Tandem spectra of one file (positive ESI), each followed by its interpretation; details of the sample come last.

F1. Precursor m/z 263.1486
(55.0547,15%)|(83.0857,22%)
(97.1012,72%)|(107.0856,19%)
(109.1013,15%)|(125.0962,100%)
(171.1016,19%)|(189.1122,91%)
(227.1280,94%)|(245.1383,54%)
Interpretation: Likely the lipid MG 9:1;O2 (C12H22O6, [M+H]+). RT = 189 s.
Assigned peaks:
m/z 55.0547 C4H7+
m/z 83.0857 C6H11+
m/z 97.1012 C7H13+
m/z 107.0856 C8H11+
m/z 109.1013 C8H13+
m/z 125.0962 C8H13O+
m/z 171.1016 C9H15O3+
m/z 189.1122 C9H17O4+
m/z 227.1280 C12H19O4+
m/z 245.1383 C12H21O5+

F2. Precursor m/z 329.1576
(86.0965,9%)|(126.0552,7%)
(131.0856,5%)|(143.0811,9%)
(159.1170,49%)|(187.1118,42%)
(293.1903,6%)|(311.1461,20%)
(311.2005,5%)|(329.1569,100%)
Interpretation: Fragments with one fitting formula: 159.1170 C12H15+, 143.0811 C6H11N2O2+, 131.0856 C10H11+, 126.0552 C6H8NO2+, 86.0965 C5H12N+. Often a marker: 86.0965 (leucine or isoleucine immonium); isomers are possible. No confident formula. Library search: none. RT = 190 s

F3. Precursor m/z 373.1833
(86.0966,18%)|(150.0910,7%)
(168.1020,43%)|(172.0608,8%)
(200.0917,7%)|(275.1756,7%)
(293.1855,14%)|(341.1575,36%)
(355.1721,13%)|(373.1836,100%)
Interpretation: Precursor loses H2O to 355.1721, CH4O to 341.1575. Fragments with one fitting formula: 86.0966 C5H12N+. Often a marker: 86.0966 (leucine or isoleucine immonium); isomers are possible. No confident formula. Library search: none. RT = 191 s

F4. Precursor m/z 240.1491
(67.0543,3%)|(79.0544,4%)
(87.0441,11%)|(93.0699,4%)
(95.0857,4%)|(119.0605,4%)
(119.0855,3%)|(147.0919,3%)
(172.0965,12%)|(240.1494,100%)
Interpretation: Fragments with one fitting formula: 147.0919 C9H11N2+, 119.0855 C9H11+, 119.0605 C7H7N2+, 95.0857 C7H11+, 93.0699 C7H9+, 79.0544 C6H7+, 67.0543 C5H7+. No confident formula. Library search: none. RT = 199 s

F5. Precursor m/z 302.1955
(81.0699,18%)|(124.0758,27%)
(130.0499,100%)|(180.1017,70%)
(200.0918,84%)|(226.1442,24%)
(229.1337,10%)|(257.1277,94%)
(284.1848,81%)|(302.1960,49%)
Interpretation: Best ion formula, uncertain: C15H28NO5+. RT = 200 s.
Assigned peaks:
m/z 81.0699 C6H9+
m/z 124.0758 C7H10NO+
m/z 130.0499 C5H8NO3+
m/z 200.0918 C9H14NO4+
m/z 226.1442 C12H20NO3+
m/z 284.1848 C15H26NO4+
m/z 302.1960 C15H28NO5+ (precursor)

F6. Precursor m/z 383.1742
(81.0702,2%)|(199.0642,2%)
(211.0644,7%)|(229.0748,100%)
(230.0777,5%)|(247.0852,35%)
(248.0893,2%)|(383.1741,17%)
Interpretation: Formula candidates: C17H27N4O4S+ 0.16. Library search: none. RT = 208 s

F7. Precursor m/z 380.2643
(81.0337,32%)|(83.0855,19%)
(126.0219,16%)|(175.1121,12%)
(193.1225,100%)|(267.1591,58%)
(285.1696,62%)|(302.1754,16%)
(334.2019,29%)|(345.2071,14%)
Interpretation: Best ion formula, uncertain: C18H38NO7+. This ion alone may not settle the call. RT = 210 s.
Assigned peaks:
m/z 81.0337 C5H5O+
m/z 83.0855 C6H11+
m/z 175.1121 C12H15O+
m/z 193.1225 C12H17O2+
m/z 267.1591 C15H23O4+
m/z 285.1696 C15H25O5+

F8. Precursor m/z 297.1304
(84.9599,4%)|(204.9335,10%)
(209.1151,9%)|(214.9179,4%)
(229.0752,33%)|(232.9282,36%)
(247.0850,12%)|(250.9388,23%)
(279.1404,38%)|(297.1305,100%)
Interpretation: No confident formula. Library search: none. RT = 210 s

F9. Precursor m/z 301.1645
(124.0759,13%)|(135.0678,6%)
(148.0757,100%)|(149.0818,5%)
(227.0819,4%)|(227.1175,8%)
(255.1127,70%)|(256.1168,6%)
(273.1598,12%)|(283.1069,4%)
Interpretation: Fragments with one fitting formula: 124.0759 C7H10NO+. Formula candidates: C16H21N4O2+ 0.09. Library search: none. RT = 211 s

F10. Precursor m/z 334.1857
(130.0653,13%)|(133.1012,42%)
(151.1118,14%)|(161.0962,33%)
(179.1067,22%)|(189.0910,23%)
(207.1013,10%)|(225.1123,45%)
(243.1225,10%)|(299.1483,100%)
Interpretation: A weak lead: MG 12:3;O3, C15H24O7, [M+NH4]+. RT = 213 s.
Assigned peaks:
m/z 133.1012 C10H13+
m/z 151.1118 C10H15O+
m/z 161.0962 C11H13O+
m/z 179.1067 C11H15O2+
m/z 189.0910 C12H13O2+
m/z 207.1013 C12H15O3+
m/z 225.1123 C12H17O4+
m/z 243.1225 C12H19O5+
m/z 299.1483 C15H23O6+

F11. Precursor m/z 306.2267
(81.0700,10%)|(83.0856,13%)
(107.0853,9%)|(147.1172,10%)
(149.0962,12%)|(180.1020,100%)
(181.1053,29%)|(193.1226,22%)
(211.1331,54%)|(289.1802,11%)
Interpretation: Fragments with one fitting formula: 147.1172 C11H15+, 107.0853 C8H11+, 83.0856 C6H11+, 81.0700 C6H9+. Formula candidates: C15H32NO5+ 0.29. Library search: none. RT = 219 s

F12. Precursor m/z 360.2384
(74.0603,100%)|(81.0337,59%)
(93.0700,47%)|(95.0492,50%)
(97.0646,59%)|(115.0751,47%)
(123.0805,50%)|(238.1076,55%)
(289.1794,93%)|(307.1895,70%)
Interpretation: Best ion formula, uncertain: C18H34NO6+. RT = 230 s.
Assigned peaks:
m/z 81.0337 C5H5O+
m/z 93.0700 C7H9+
m/z 95.0492 C6H7O+
m/z 97.0646 C6H9O+
m/z 115.0751 C6H11O2+
m/z 123.0805 C8H11O+
m/z 289.1794 C18H25O3+
m/z 307.1895 C18H27O4+

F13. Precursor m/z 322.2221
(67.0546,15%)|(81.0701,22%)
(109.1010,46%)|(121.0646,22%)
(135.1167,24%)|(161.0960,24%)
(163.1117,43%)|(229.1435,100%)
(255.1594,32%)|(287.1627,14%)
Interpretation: Formula candidates: C15H32NO6+ 0.74. Top candidate: [M+NH4]+ of C15H28O6. Under C15H32NO6+: main product ions: 255.1594 C14H23O4+, 229.1435 C12H21O4+, 163.1117 C11H15O+, 161.0960 C11H13O+, 135.1167 C10H15+, 121.0646 C8H9O+, 109.1010 C8H13+, 81.0701 C6H9+, 67.0546 C5H7+. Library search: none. RT = 230 s

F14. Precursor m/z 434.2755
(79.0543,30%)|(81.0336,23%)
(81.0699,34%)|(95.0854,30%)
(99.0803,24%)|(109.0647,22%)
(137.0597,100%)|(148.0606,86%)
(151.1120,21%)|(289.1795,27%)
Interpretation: Fragments with one fitting formula: 151.1120 C10H15O+, 95.0854 C7H11+, 81.0699 C6H9+, 81.0336 C5H5O+, 79.0543 C6H7+. Formula candidates: C21H40NO8+ 0.49. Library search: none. RT = 235 s

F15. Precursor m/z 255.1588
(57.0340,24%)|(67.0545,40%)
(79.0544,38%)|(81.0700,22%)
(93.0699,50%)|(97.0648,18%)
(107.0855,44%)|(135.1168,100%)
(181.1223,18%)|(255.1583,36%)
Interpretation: C14H23O4+; most likely C14H22O4 as [M+H]+. No structure assigned. RT = 238 s.
Assigned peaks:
m/z 57.0340 C3H5O+
m/z 67.0545 C5H7+
m/z 79.0544 C6H7+
m/z 81.0700 C6H9+
m/z 93.0699 C7H9+
m/z 97.0648 C6H9O+
m/z 107.0855 C8H11+
m/z 135.1168 C10H15+
m/z 181.1223 C11H17O2+
m/z 255.1583 C14H23O4+ (precursor)

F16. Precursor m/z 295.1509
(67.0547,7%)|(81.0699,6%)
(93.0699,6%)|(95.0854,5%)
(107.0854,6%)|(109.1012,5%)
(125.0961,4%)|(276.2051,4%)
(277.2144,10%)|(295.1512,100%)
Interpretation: Fragments with one fitting formula: 109.1012 C8H13+, 107.0854 C8H11+, 95.0854 C7H11+, 93.0699 C7H9+, 81.0699 C6H9+, 67.0547 C5H7+. No confident formula. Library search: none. RT = 239 s

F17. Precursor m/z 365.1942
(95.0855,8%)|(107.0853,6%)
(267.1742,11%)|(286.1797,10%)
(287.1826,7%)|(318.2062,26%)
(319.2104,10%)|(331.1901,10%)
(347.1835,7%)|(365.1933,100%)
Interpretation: Precursor loses H2O to 347.1835. Fragments with one fitting formula: 107.0853 C8H11+, 95.0855 C7H11+. No confident formula. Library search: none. RT = 240 s

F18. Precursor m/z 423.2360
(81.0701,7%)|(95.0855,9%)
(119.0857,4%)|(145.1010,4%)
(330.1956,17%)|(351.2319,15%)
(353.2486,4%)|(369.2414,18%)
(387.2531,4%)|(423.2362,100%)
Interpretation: Fragments with one fitting formula: 145.1010 C11H13+, 119.0857 C9H11+, 95.0855 C7H11+, 81.0701 C6H9+. No confident formula. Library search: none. RT = 241 s

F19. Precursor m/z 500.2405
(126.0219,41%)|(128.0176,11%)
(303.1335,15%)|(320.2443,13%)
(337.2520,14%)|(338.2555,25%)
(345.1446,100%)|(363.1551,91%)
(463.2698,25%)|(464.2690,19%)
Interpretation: No confident formula. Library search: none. RT = 245 s

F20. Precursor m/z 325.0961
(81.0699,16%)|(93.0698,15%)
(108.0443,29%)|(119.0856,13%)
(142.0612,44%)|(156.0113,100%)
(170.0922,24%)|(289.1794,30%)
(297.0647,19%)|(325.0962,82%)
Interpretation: C13H17N4O4S+; most likely C13H16N4O4S as [M+H]+. No structure assigned. Likely class: Benzene and substituted derivatives. A better scan would help confirm this. RT = 245 s.
Chance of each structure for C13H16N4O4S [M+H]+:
CNc1ccc(S(=O)(=O)Nc2cc(OC)nc(OC)n2)cc1 (in silico), p=0.13
none of these, p=0.87
Assigned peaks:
m/z 81.0699 C6H9+
m/z 93.0698 C7H9+
m/z 108.0443 C6H6NO+
m/z 119.0856 C9H11+
m/z 142.0612 C5H8N3O2+
m/z 156.0113 C6H6NO2S+
m/z 170.0922 C7H12N3O2+
m/z 297.0647 C11H13N4O4S+
m/z 325.0962 C13H17N4O4S+ (precursor)

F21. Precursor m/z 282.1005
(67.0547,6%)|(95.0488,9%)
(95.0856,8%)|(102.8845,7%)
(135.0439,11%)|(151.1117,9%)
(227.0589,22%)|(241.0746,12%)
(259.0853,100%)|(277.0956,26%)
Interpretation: Reads as metal adduct ion. RT = 248 s

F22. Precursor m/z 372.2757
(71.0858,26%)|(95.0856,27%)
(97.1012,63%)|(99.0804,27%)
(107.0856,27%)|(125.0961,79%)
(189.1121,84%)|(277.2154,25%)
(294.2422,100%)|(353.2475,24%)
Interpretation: C20H38NO5+; most likely C20H37NO5 as [M+H]+. No structure assigned. RT = 249 s.
Assigned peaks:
m/z 71.0858 C5H11+
m/z 95.0856 C7H11+
m/z 97.1012 C7H13+
m/z 99.0804 C6H11O+
m/z 107.0856 C8H11+
m/z 125.0961 C8H13O+
m/z 189.1121 C9H17O4+
m/z 277.2154 C18H29O2+
m/z 294.2422 C18H32NO2+

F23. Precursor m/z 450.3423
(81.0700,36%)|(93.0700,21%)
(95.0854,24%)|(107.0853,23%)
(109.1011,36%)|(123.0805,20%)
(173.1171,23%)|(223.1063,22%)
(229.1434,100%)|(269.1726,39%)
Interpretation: Fragments with one fitting formula: 123.0805 C8H11O+, 109.1011 C8H13+, 107.0853 C8H11+, 95.0854 C7H11+, 93.0700 C7H9+, 81.0700 C6H9+. No confident formula. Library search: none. RT = 254 s

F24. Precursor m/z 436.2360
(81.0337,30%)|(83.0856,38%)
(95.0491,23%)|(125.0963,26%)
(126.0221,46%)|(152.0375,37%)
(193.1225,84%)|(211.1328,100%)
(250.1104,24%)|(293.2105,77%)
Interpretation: Fragments with one fitting formula: 125.0963 C8H13O+, 83.0856 C6H11+, 81.0337 C5H5O+. Formula candidates: C20H38NO7S+ 0.33. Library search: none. RT = 255 s

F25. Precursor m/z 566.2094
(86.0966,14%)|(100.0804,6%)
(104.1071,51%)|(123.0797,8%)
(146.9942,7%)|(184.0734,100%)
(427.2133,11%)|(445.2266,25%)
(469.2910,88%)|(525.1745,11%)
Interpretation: Fragments with one fitting formula: 104.1071 C5H14NO+, 86.0966 C5H12N+. Often a marker: 104.1071 (choline); isomers are possible. No confident formula. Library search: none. RT = 255 s

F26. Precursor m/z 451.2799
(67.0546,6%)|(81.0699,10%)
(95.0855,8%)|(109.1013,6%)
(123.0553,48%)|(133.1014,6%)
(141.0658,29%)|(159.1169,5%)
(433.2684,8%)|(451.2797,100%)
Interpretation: Best ion formula, uncertain: C27H40NaO4+. This ion alone may not settle the call. RT = 270 s

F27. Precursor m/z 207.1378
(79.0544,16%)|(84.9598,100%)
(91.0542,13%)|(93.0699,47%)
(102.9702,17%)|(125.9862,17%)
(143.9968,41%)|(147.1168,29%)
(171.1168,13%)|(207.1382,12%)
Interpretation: Ion formula C13H19O2+; adduct and structure open. Some main peaks are unassigned, so the spectrum may be mixed. RT = 271 s

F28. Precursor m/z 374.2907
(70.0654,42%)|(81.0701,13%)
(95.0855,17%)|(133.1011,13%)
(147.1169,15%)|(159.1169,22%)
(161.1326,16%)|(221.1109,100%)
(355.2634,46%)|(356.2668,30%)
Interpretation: Fragments with one fitting formula: 161.1326 C12H17+, 159.1169 C12H15+, 147.1169 C11H15+, 133.1011 C10H13+, 95.0855 C7H11+, 81.0701 C6H9+, 70.0654 C4H8N+. Often a marker: 70.0654 (proline immonium); isomers are possible. No confident formula. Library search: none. RT = 282 s

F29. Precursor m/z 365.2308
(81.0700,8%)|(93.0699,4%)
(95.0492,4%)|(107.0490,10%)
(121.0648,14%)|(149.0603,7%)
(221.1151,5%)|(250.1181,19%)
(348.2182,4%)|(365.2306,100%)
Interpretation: Best ion formula, uncertain: C21H33O5+. This ion alone may not settle the call. RT = 287 s.
Assigned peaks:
m/z 81.0700 C6H9+
m/z 93.0699 C7H9+
m/z 95.0492 C6H7O+
m/z 107.0490 C7H7O+
m/z 121.0648 C8H9O+
m/z 149.0603 C9H9O2+
m/z 365.2306 C21H33O5+ (precursor)

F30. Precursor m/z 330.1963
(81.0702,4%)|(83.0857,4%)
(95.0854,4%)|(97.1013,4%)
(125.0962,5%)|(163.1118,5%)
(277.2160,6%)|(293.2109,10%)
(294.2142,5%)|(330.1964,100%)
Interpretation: Fragments with one fitting formula: 163.1118 C11H15O+, 125.0962 C8H13O+, 97.1013 C7H13+, 95.0854 C7H11+, 83.0857 C6H11+, 81.0702 C6H9+. No confident formula. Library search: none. RT = 288 s

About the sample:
Organism or sample type: Mus musculus
MS platform: Q Exactive
Preparation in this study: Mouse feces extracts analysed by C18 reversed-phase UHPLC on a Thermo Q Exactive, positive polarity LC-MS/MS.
Medium: high-fat diet
Material: feces
Dataset: SEED - Fpr1
